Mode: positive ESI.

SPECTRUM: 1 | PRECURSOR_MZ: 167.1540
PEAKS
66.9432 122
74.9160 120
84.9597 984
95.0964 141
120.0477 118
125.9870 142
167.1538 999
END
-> Reads as inorganic or metal-containing ion. This scan alone may not settle the call. The spectrum may be mixed. RT = 672 s CE 50.

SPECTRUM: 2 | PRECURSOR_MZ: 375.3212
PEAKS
56.9486 236
84.0808 818 (C5H10N+)
86.0963 999 (C5H12N+)
129.1020 413 (C6H13N2O+)
130.0865 612 (C6H12NO2+)
147.1131 619 (C6H15N2O2+)
165.0802 214
201.1237 424 (C9H17N2O3+)
205.9057 212
232.9369 206
END
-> The ion is C20H43N2O4+. This scan alone may not settle the call. The spectrum may be mixed. RT = 672 s CE 50.
Ranked candidates for C20H39NO4 [M+NH4]+: 0.08 3-hydroxytetradecanoyl leucine, CCCCCCCCCCCC(O)CC(=O)NC(CC(C)C)C(=O)O | 0.04 pentyl 3-methyl-2-[methyl(octoxycarbonyl)amino]butanoate, CCCCCCCCOC(=O)N(C)C(C(=O)OCCCCC)C(C)C | 0.88 other

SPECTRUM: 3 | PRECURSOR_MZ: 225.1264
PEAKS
58.0651 999 (C3H8N+)
94.0796 213
122.8330 225
168.0689 634 (C5H14NO3S+ (loss of C3H7N))
225.1274 427 (C8H21N2O3S+ precursor)
END
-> Ion C8H21N2O3S+, likely [M+H]+ of C8H20N2O3S; structure open. RT = 672 s CE 50.

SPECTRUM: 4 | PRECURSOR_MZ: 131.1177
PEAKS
63.0318 64
70.0650 79 (C4H8N+ (loss of C2H7NO))
88.0755 156 (C4H10NO+ (loss of C2H5N))
97.0268 69
115.1110 60
131.1178 999 (C6H15N2O+ precursor)
END
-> Ion C6H15N2O+, likely [M+H]+ of C6H14N2O; structure open. RT = 672 s CE 50.
Ranked candidates for C6H14N2O [M+H]+: 0.06 1-Piperazineethanol, OCCN1CCNCC1 | 0.05 2-[2-iminopropyl(methyl)amino]ethanol, CC(=N)CN(C)CCO | 0.04 CNCC1OC1CNC (in silico) | 0.85 other

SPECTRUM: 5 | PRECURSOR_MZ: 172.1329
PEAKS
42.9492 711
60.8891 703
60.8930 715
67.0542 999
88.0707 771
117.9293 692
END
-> The ion is C9H18NO2+. Much of the strong signal is not assigned to this ion. RT = 673 s CE 50.

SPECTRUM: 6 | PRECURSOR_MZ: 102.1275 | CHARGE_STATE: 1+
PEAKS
46.0651 67 (C2H8N+ (loss of C4H8))
58.0652 67 (C3H8N+ (loss of C3H8))
74.0963 161 (C4H12N+ (loss of C2H4))
102.1276 999 (C6H16N+ precursor)
END
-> [M+H]+ of C6H15N, probably Triethylamine, CCN(CC)CC. Class: Organonitrogen compounds. RT = 673 s CE 50.
Ranked candidates for C6H15N [M+H]+: 0.71 Triethylamine, CCN(CC)CC | 0.29 other

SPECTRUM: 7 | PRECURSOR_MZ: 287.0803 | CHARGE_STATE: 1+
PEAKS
75.9563 639
97.0047 999 (CH6O3P+)
177.0675 937 (C7H14O3P+)
180.0806 878
END
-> [M+H]+ of C9H20O6P2; best candidate, uncertain: CCC1(COP(C)(=O)OC)COP(C)(=O)OC1. This scan alone may not settle the call. RT = 673 s CE 50.
Ranked candidates for C9H20O6P2 [M+H]+: 0.65 CCC1(COP(C)(=O)OC)COP(C)(=O)OC1 | 0.35 other

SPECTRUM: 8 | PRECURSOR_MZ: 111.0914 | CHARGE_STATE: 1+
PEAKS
42.0338 15 (C2H4N+ (loss of C4H7N))
70.0650 190 (C4H8N+ (loss of C2H3N))
111.0916 999 (C6H11N2+ precursor)
END
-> The ion is C6H11N2+. This scan alone may not settle the call. RT = 674 s CE 50.

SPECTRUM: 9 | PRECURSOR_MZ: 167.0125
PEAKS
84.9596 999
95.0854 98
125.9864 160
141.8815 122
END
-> Reads as inorganic or metal-containing ion. RT = 674 s CE 50.

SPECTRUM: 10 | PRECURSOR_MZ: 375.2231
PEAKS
84.0809 999 (C5H10N+)
86.0966 889 (C5H12N+)
129.1019 454 (C6H13N2O+)
130.0860 539 (C6H12NO2+)
143.1296 291 (C6H15N4+)
147.1131 491 (C6H15N2O2+)
220.2225 291
353.3642 292
END
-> Tentatively aspartylisoleucyllysine, CCC(C)C(NC(=O)C(N)CC(=O)O)C(=O)NC(CCCCN)C(=O)O or a related isomer (C16H30N4O6, [M+H]+). The spectrum may be mixed. RT = 674 s CE 50.
Ranked candidates for C16H30N4O6 [M+H]+: 0.10 aspartylleucyllysine, CC(C)CC(NC(=O)C(N)CC(=O)O)C(=O)NC(CCCCN)C(=O)O | 0.09 aspartylisoleucyllysine, CCC(C)C(NC(=O)C(N)CC(=O)O)C(=O)NC(CCCCN)C(=O)O | 0.81 other

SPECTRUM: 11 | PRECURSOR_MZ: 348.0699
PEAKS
83.0524 93
97.0291 110 (C5H5O2+)
136.0617 999 (C5H6N5+)
145.1575 106
END
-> Tentatively adenosine 5'-monophosphate, Nc1ncnc2c1ncn2C1OC(COP(=O)(O)O)C(O)C1O or a related isomer (C10H14N5O7P, [M+H]+). The spectrum may be mixed. RT = 674 s CE 50.
Ranked candidates for C10H14N5O7P [M+H]+: 0.43 adenosine 5'-monophosphate, Nc1ncnc2c1ncn2C1OC(COP(=O)(O)O)C(O)C1O | 0.09 2'-Deoxyguanosine 5'-monophosphate, Nc1nc(O)c2ncn(C3CC(O)C(COP(=O)(O)O)O3)c2n1 | 0.07 2'-Adenylic acid, Nc1ncnc2c1ncn2C1OC(CO)C(O)C1OP(=O)(O)O | 0.41 other

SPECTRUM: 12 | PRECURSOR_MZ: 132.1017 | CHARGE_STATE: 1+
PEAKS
44.0494 107 (C2H6N+ (loss of C4H8O2))
46.0439 31
55.9172 32
69.0701 94 (C5H9+ (loss of CH5NO2))
83.0982 30
86.0963 999 (C5H12N+ (loss of CH2O2))
132.1031 46 (C6H14NO2+ precursor)
END
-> [M+H]+ of C6H13NO2; probably Leucine, CC(C)CC(N)C(=O)O or a near isomer. Class: Carboxylic acids and derivatives. RT = 675 s CE 50.
Ranked candidates for C6H13NO2 [M+H]+: 0.82 Leucine, CC(C)CC(N)C(=O)O | 0.18 other

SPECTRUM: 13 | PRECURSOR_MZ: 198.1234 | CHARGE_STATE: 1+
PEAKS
48.9340 95
60.0808 196 (C3H10N+)
95.0603 999 (C5H7N2+)
140.1630 102
154.1339 249 (C8H16N3+ (loss of CO2))
END
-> [M+H]+ of C9H15N3O2; best candidate, uncertain: Hercynine, C[N+](C)(C)C(Cc1cnc[nH]1)C(=O)[O-]. Class: Carboxylic acids and derivatives. RT = 675 s CE 50.
Ranked candidates for C9H15N3O2 [M+H]+: 0.70 Hercynine, C[N+](C)(C)C(Cc1cnc[nH]1)C(=O)[O-] | 0.30 other

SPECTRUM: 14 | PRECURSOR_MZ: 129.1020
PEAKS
42.0259 104
67.9128 130
83.0604 156 (C4H7N2+ (loss of C2H6O))
105.9182 97
112.0989 575
112.1129 145
129.1019 999 (C6H13N2O+ precursor)
END
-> The ion is C6H13N2O+. This scan alone may not settle the call. RT = 675 s CE 50.
Ranked candidates for C6H12N2O [M+H]+: 0.25 N-(3,4,5,6-tetrahydro-2H-azepin-7-yl)hydroxylamine, ONC1=NCCCCC1 | 0.75 other

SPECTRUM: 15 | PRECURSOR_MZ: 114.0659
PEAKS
43.0179 57 (C2H3O+ (loss of C2H5N3))
44.0494 927 (C2H6N+ (loss of C2H2N2O))
55.0542 61
58.0652 57 (C3H8N+ (loss of CN2O))
72.0808 219
86.0600 56
86.0711 98 (C3H8N3+ (loss of CO))
114.0659 999 (C4H8N3O+ precursor)
END
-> [M+H]+ of C4H7N3O, probably Creatinine, CN1CC(=O)NC1=N. Class: Carboxylic acids and derivatives. RT = 676 s CE 50.
Ranked candidates for C4H7N3O [M+H]+: 0.87 Creatinine, CN1CC(=O)NC1=N | 0.13 other

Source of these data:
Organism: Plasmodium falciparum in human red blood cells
Mass spectrometer: Thermo Orbitrap Exploris 240
Sample metadata: material: red blood cells; time: 12 h; health: infected; dose: 41 µM; strain: PfD7-GFP; chromatography: HILIC; Atlantis Premier BEH Z-HILIC (100 x 2.1mm, 1.7um)
Study: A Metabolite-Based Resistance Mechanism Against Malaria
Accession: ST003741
